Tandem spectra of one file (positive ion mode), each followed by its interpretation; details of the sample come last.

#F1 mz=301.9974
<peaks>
255.992[1000] C10H10NOS3+ loss of CH2O2;
301.997[328] precursor;
222.005[146] C10H8NOS2+ loss of CH4O2S;
283.986[46] C11H10NO2S3+ loss of H2O;
194.009[26]
</peaks>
C11H12NO3S3+; most likely C11H11NO3S3 as [M+H]+. No structure assigned. A better scan would help confirm this. RT = 214 s

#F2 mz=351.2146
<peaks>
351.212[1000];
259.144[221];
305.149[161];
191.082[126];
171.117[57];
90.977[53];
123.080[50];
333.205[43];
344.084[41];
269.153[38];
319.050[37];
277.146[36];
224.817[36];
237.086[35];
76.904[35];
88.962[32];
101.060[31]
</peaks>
Neutral losses: H2O to 333.205. Low-mass fragments fit 171.117 C13H15+, 101.060 C5H9O2+. RT = 235 s

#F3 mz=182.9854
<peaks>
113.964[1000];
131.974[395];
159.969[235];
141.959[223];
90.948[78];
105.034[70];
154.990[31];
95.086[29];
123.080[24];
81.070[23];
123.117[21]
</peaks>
Likely inorganic or metal-containing ion. RT = 230 s

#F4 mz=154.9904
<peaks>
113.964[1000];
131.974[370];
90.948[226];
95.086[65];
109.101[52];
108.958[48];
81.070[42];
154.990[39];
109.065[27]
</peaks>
Reads as iron adduct ion (FeC4H7N2O+). RT = 236 s

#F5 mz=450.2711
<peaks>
227.128[1000] C12H19O4+;
415.232[791] C21H35O8+ loss of H2O + NH3;
125.096[475] C8H13O+;
245.138[438] C12H21O5+;
189.113[391] C9H17O4+;
397.223[258] C21H33O7+ loss of 2 H2O + NH3;
97.101[236] C7H13+;
107.086[129] C8H11+;
171.102[99] C9H15O3+;
83.086[34];
265.161[29];
135.080[28];
276.738[27];
333.972[26];
404.898[24];
95.859[23]
</peaks>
Ion formula probably C21H40NO9+. RT = 242 s

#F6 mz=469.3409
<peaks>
225.160[1000] C12H21N2O2+;
197.165[891] C11H21N2O+;
140.143[762] C9H18N+;
239.176[649] C13H23N2O2+;
211.181[624] C12H23N2O+;
338.245[356] C21H33NNaO+ loss of C6H13NO2;
140.068[351] C5H11NNaO2+;
98.096[296] C6H12N+;
86.097[201] C5H12N+;
186.128[86] C13H16N+;
224.108[72] C15H14NO+;
126.127[71] C8H16N+;
375.682[63];
239.139[59] C12H19N2O3+;
449.723[56];
84.081[54] C5H10N+;
457.929[54];
213.139[54] C14H17N2+;
395.073[53];
382.083[51];
214.903[50];
134.070[50];
391.786[49]
</peaks>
Ion formula probably C27H46N2NaO3+. Another ion of the same compound would help confirm this. RT = 204 s

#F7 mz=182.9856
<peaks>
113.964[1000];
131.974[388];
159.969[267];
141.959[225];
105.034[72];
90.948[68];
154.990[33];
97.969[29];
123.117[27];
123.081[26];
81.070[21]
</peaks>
Likely inorganic or metal-containing ion. RT = 206 s

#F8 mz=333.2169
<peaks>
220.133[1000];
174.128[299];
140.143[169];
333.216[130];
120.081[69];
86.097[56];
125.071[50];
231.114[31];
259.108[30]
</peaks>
Formula candidates: C19H29N2O3+ 0.83. Top candidate: [M+H]+ of C19H28N2O3. If C19H29N2O3+: assigned ions: 220.133 C13H18NO2+, 174.128 C12H16N+, 140.143 C9H18N+, 125.071 C6H9N2O+, 120.081 C8H10N+, 86.097 C5H12N+. RT = 202 s

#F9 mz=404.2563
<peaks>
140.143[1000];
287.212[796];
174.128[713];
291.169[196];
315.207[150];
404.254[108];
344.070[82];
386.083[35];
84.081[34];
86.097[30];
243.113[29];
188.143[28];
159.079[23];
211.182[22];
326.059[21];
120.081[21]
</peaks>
Low-mass fragments fit 174.128 C12H16N+, 140.143 C9H18N+. RT = 207 s

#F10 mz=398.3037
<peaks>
140.144[1000] C9H18N+;
253.228[405] C15H29N2O+ loss of C6H11NO3;
239.212[388] C14H27N2O+ loss of C7H13NO3;
126.128[197] C8H16N+;
281.222[168] C16H29N2O2+ loss of C5H11NO2;
267.207[115] C15H27N2O2+ loss of C6H13NO2;
285.218[92] C15H29N2O3+ loss of C6H11NO;
398.304[82] precursor
</peaks>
Ion formula probably C21H40N3O4+. RT = 226 s

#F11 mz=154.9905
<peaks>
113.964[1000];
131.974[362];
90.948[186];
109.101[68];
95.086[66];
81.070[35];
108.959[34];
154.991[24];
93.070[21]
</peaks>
Reads as iron adduct ion (FeC4H7N2O+). RT = 215 s

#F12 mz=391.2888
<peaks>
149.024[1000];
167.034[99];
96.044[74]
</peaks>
Low-mass fragments fit 96.044 C5H6NO+. Formula candidates: C21H43O4S+ 0.13. RT = 246 s

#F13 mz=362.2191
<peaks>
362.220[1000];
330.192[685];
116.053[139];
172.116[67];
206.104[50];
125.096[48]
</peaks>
Neutral losses: CH4O to 330.192. Formula candidates: C18H36NO2S2+ 0.84. Top candidate: [M+H]+ of C18H35NO2S2. If C18H36NO2S2+: fragment formulas: 330.192 C17H32NOS2+, 206.104 C9H20NS2+, 172.116 C9H18NS+, 125.096 C8H13O+, 116.053 C5H10NS+. RT = 247 s

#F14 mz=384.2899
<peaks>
239.212[1000];
140.143[973] C9H18N+;
126.128[690] C8H16N+;
267.207[370];
285.216[252];
384.288[197] precursor;
89.060[122];
145.122[66] C8H17O2+;
86.096[57] C5H12N+;
271.202[53];
84.081[52] C5H10N+;
169.133[52];
101.096[51] C6H13O+;
188.164[49] C10H22NO2+ loss of C15H16;
172.133[37];
183.090[33];
131.107[31];
197.129[30];
95.049[28];
105.016[28]
</peaks>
Ion formula probably C25H38NO2+. Another ion of the same compound would help confirm this. RT = 210 s

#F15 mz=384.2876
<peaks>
239.212[1000] C14H27N2O+ loss of C6H11NO3;
140.143[911] C9H18N+;
126.128[866] C8H16N+;
267.207[362] C15H27N2O2+ loss of C5H11NO2;
285.216[229] C15H29N2O3+ loss of C5H9NO;
255.077[223];
227.082[203];
384.285[138] precursor;
86.097[65] C5H12N+;
89.060[52];
197.129[50] C10H17N2O2+ loss of C10H21NO2;
225.195[43] C13H25N2O+ loss of C7H13NO3;
126.092[37];
136.868[35];
245.165[33];
136.012[29]
</peaks>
Ion formula probably C20H38N3O4+. A better scan would help confirm this. RT = 212 s

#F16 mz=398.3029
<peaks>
140.144[1000] C9H18N+;
239.212[978] C14H27N2O+ loss of C7H13NO3;
126.128[806] C8H16N+;
267.206[324] C15H27N2O2+ loss of C6H13NO2;
253.228[159] C15H29N2O+ loss of C6H11NO3;
299.233[117] C16H31N2O3+ loss of C5H9NO;
398.303[97] precursor;
281.224[53] C16H29N2O2+ loss of C5H11NO2;
89.060[36];
179.017[32];
225.159[28];
224.798[27];
117.837[24]
</peaks>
Ion formula probably C21H40N3O4+. RT = 233 s

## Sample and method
Source: Amycolatopsis
MS platform: Q-Exactive
Study design: Non-targeted MS/MS profiling of extracts from Amycolatopsis cell cultures, with blank runs included.
Preparation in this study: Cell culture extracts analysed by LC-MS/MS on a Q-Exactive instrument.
Material: cell culture extract
Method: Q-Exactive LC-MS/MS
Project: Amycolatopsis Extracts
Keywords: Amycolatopsis, LC-MS/MS, extracts
Accession: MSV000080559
